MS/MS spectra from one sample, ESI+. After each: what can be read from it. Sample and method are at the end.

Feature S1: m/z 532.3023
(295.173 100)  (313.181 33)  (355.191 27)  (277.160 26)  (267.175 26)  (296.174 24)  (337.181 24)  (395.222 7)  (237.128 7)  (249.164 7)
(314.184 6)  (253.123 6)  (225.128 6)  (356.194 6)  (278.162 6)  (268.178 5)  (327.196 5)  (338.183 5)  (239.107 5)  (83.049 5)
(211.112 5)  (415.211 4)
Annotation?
Formula candidates: C26H47NO8P+ 0.16. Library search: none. Observed at 5.6 min.

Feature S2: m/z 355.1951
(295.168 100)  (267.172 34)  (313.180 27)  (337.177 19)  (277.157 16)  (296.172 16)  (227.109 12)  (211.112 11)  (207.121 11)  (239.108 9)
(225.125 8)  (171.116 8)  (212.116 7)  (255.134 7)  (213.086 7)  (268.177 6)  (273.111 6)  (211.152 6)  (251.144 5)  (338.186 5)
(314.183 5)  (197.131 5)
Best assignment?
Tentative composition C22H27O4+. Confidence 0.79. Observed at 5.6 min.
Peak formulas, by exact mass: 337.177 = C22H25O3+; 277.157 = C20H21O+; 273.111 = C16H17O4+; 267.172 = C19H23O+; 251.144 = C18H19O+; 239.108 = C16H15O2+; 227.109 = C15H15O2+; 225.125 = C16H17O+; 211.112 = C15H15O+; 197.131 = C15H17+; 171.116 = C13H15+

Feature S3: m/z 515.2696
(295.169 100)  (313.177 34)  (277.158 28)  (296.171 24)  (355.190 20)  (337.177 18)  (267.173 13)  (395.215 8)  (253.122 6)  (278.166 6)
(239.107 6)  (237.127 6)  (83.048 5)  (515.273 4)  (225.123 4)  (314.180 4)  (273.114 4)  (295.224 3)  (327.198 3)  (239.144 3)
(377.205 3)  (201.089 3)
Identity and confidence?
Tentative composition C29H39O8+. May be an in-source fragment. Confidence 0.79. Observed at 5.6 min.
Peak formulas, by exact mass: 355.190 = C22H27O4+; 337.177 = C22H25O3+; 277.158 = C20H21O+; 267.173 = C19H23O+; 253.122 = C17H17O2+; 239.107 = C16H15O2+; 237.127 = C17H17O+; 83.048 = C5H7O+

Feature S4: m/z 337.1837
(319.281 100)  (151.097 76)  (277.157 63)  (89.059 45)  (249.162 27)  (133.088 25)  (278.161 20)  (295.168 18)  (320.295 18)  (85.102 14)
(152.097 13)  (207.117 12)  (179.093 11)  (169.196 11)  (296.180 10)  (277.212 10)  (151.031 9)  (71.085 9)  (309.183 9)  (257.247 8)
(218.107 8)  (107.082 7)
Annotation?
Low-mass fragments fit 169.196 C12H25+, 89.059 C4H9O2+, 85.102 C6H13+, 71.085 C5H11+. No formula scored well. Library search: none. Observed at 5.6 min.

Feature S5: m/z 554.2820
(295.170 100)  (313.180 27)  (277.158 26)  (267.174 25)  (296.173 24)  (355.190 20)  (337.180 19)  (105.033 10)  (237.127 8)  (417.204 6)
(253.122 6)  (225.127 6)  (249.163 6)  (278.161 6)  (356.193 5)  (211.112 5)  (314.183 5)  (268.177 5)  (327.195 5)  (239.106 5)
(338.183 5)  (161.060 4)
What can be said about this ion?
Ion C31H40NO8+, likely [M+NH4]+ of C31H36O8; structure open. Confidence 0.82. Observed at 5.7 min.
Peak formulas, by exact mass: 417.204 = C27H29O4+; 355.190 = C22H27O4+; 337.180 = C22H25O3+; 327.195 = C21H27O3+; 277.158 = C20H21O+; 267.174 = C19H23O+; 253.122 = C17H17O2+; 249.163 = C19H21+; 239.106 = C16H15O2+; 237.127 = C17H17O+; 225.127 = C16H17O+; 211.112 = C15H15O+; 161.060 = C10H9O2+; 105.033 = C7H5O+

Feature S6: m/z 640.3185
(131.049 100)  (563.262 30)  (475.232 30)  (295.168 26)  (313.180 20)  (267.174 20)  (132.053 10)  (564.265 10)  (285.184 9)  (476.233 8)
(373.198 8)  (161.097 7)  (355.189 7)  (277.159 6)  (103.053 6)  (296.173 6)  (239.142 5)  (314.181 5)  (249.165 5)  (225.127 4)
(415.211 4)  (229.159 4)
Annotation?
Tentative composition C35H46NO10+. This scan alone may not settle the call. Confidence 0.61. Observed at 5.7 min.
Peak formulas, by exact mass: 563.262 = C33H39O8+; 475.232 = C26H35O8+; 415.211 = C24H31O6+; 373.198 = C22H29O5+; 355.189 = C22H27O4+; 285.184 = C19H25O2+; 277.159 = C20H21O+; 267.174 = C19H23O+; 249.165 = C19H21+; 239.142 = C17H19O+; 225.127 = C16H17O+; 161.097 = C11H13O+; 131.049 = C9H7O+; 103.053 = C8H7+

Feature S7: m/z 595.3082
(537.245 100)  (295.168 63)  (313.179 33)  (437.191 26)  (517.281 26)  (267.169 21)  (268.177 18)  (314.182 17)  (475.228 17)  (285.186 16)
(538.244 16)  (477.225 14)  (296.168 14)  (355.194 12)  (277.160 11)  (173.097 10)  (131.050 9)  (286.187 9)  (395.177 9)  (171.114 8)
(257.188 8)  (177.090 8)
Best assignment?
Tentative composition C33H43N2O8+. Another ion of the same compound would help confirm this. Confidence 0.60. Observed at 5.7 min.
Peak formulas, by exact mass: 538.244 = C30H36NO8+; 537.245 = C31H37O8+; 517.281 = C29H41O8+; 475.228 = C26H35O8+; 395.177 = C19H27N2O7+; 314.182 = C12H28NO8+; 296.168 = C12H26NO7+; 285.186 = C19H25O2+; 277.160 = C20H21O+; 268.177 = C11H26NO6+; 267.169 = C14H23N2O3+; 177.090 = C11H13O2+; 173.097 = C12H13O+; 171.114 = C8H15N2O2+; 131.050 = C9H7O+

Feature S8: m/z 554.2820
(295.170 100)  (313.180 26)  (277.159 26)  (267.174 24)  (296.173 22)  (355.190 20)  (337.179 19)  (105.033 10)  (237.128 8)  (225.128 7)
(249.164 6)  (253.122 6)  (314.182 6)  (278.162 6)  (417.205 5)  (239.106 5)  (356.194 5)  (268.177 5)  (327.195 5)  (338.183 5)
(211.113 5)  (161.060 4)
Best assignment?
Ion C31H40NO8+, likely [M+NH4]+ of C31H36O8; structure open. Class: Prenol lipids. Confidence 0.82. Observed at 5.7 min.
Peak formulas, by exact mass: 417.205 = C27H29O4+; 355.190 = C22H27O4+; 337.179 = C22H25O3+; 327.195 = C21H27O3+; 277.159 = C20H21O+; 267.174 = C19H23O+; 253.122 = C17H17O2+; 249.164 = C19H21+; 239.106 = C16H15O2+; 237.128 = C17H17O+; 225.128 = C16H17O+; 211.113 = C15H15O+; 105.033 = C7H5O+

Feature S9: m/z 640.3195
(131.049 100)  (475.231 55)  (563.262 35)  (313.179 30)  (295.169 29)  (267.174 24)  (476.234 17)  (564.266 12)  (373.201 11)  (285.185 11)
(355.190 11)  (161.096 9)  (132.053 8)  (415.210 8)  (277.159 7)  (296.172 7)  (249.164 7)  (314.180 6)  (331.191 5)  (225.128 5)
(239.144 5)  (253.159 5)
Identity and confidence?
Tentative composition C35H46NO10+. This scan alone may not settle the call. Confidence 0.63. Observed at 5.7 min.
Peak formulas, by exact mass: 563.262 = C33H39O8+; 415.210 = C24H31O6+; 373.201 = C22H29O5+; 355.190 = C22H27O4+; 331.191 = C20H27O4+; 285.185 = C19H25O2+; 277.159 = C20H21O+; 267.174 = C19H23O+; 253.159 = C18H21O+; 249.164 = C19H21+; 239.144 = C17H19O+; 225.128 = C16H17O+; 161.096 = C11H13O+; 131.049 = C9H7O+

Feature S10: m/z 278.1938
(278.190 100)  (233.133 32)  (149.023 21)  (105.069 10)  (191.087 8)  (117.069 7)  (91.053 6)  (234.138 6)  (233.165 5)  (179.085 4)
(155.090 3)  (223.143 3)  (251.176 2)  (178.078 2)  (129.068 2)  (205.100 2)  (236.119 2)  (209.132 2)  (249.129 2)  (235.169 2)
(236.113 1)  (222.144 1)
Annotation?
Composition C20H24N+; not identified further. This scan alone may not settle the call. Confidence 0.90. Observed at 5.7 min.
Peak formulas, by exact mass: 278.190 = C20H24N+ precursor; 233.133 = C18H17+; 209.132 = C16H17+; 205.100 = C16H13+; 191.087 = C15H11+; 179.085 = C14H11+; 117.069 = C9H9+; 105.069 = C8H9+; 91.053 = C7H7+

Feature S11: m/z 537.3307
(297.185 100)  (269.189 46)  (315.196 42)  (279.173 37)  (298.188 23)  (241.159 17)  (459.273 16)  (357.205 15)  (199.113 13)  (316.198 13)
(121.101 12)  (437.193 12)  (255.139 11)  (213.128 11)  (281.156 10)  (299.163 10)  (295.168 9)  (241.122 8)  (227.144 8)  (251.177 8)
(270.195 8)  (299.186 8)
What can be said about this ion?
Tentative composition C29H46NO8+. What was isolated is the M+1 isotope of that ion. Confidence 0.52. Observed at 5.7 min.

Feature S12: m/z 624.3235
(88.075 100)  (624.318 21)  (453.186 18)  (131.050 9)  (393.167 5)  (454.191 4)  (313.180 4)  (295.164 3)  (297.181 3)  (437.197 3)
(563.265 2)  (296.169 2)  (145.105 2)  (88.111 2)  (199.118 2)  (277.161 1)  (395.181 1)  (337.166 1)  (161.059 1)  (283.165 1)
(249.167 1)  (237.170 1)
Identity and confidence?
Low-mass fragments fit 88.075 C4H10NO+. Formula candidates: C28H50NO14+ 0.10. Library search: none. Observed at 5.8 min.

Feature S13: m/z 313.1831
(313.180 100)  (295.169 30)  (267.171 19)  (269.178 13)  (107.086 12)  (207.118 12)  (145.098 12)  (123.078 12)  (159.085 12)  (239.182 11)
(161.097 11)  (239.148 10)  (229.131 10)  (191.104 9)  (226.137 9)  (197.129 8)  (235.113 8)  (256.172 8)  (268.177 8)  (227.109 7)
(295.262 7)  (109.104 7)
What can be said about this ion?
Composition C20H25O3+; not identified further. This scan alone may not settle the call. Observed at 5.8 min.

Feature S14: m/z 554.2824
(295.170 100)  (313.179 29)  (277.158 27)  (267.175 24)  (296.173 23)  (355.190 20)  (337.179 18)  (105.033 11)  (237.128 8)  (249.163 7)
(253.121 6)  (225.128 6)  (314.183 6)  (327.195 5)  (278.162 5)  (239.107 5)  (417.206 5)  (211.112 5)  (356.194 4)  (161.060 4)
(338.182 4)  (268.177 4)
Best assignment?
Ion C31H40NO8+, likely [M+NH4]+ of C31H36O8; structure open. Class: Prenol lipids. Confidence 0.82. Observed at 5.8 min.
Peak formulas, by exact mass: 417.206 = C27H29O4+; 355.190 = C22H27O4+; 337.179 = C22H25O3+; 327.195 = C21H27O3+; 277.158 = C20H21O+; 267.175 = C19H23O+; 253.121 = C17H17O2+; 249.163 = C19H21+; 239.107 = C16H15O2+; 237.128 = C17H17O+; 225.128 = C16H17O+; 211.112 = C15H15O+; 161.060 = C10H9O2+; 105.033 = C7H5O+

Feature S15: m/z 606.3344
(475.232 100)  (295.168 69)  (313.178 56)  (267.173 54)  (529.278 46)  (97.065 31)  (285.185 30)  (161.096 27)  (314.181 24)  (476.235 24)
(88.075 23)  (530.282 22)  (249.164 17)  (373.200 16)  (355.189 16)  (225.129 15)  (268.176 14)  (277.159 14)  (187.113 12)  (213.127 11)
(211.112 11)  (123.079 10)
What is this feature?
Tentative composition C32H48NO10+. This scan alone may not settle the call. Confidence 0.83. Observed at 5.8 min.
Peak formulas, by exact mass: 529.278 = C30H41O8+; 475.232 = C26H35O8+; 373.200 = C22H29O5+; 355.189 = C22H27O4+; 285.185 = C19H25O2+; 277.159 = C20H21O+; 267.173 = C19H23O+; 249.164 = C19H21+; 225.129 = C16H17O+; 213.127 = C15H17O+; 211.112 = C15H15O+; 187.113 = C13H15O+; 161.096 = C11H13O+; 123.079 = C8H11O+; 97.065 = C6H9O+

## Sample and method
Sample origin: Euphorbia abdelkuri
MS platform: Maxis II q-TOF
Preparation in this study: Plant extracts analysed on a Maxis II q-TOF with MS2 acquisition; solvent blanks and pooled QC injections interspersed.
Data set: Various plant parts
Accession: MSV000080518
